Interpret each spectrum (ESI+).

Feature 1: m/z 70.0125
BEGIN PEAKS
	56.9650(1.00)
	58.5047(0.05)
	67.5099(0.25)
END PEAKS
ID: Reads as inorganic or metal-containing ion. Confidence 0.65. Elutes at 7.1 min.

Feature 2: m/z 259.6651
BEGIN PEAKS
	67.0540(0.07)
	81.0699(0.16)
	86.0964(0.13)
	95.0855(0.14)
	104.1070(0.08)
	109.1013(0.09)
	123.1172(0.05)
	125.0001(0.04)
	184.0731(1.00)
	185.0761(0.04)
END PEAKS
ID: Formula: undetermined. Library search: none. Elutes at 11.6 min.

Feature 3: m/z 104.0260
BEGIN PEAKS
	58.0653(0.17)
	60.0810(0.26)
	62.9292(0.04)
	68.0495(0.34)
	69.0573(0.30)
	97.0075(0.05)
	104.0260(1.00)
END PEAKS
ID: Precursor loses HCl to 68.0495. Low-mass fragments fit 68.0495 C4H6N+. Formula: undetermined. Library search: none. Elutes at 5.0 min.

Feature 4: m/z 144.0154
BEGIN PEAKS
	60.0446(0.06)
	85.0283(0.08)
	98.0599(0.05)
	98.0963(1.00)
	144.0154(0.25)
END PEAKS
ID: Formula: undetermined. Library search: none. Elutes at 2.7 min.

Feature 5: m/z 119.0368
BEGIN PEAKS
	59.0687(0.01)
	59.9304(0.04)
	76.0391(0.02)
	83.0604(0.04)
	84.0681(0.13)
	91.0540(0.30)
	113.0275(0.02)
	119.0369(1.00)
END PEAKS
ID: Precursor loses HCl to 83.0604. Ion formula probably C4H8ClN2+. Elutes at 7.4 min.

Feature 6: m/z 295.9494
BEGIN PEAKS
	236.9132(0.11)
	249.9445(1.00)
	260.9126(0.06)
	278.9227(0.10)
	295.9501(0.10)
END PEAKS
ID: Precursor loses NH3 to 278.9227, CH2O2 to 249.9445. Formula: undetermined. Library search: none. Elutes at 8.2 min.

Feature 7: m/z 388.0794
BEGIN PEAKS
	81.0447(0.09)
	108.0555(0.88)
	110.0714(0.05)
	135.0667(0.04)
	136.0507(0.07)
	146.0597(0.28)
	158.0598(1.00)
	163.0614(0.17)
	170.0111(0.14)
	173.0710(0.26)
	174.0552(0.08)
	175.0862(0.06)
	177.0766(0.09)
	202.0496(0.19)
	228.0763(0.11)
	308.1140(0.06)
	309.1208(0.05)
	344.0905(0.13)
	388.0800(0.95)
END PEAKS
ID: Precursor loses CO2 to 344.0905. Low-mass fragments fit 108.0555 C5H6N3+, 81.0447 C4H5N2+. Formula: undetermined. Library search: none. Elutes at 9.7 min.

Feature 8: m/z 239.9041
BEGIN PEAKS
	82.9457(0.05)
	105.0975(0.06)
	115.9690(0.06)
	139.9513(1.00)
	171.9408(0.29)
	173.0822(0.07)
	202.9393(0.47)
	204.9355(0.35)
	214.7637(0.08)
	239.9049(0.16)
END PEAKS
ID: Reads as inorganic or metal-containing ion. Confidence 0.80. Elutes at 7.4 min.

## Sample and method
Species: Homo sapiens
Method: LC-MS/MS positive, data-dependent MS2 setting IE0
Material: serum (reference material SRM 971)
Dataset: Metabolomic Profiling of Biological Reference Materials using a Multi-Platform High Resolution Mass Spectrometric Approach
Keywords: Metabolomics, Biofluid
Accession: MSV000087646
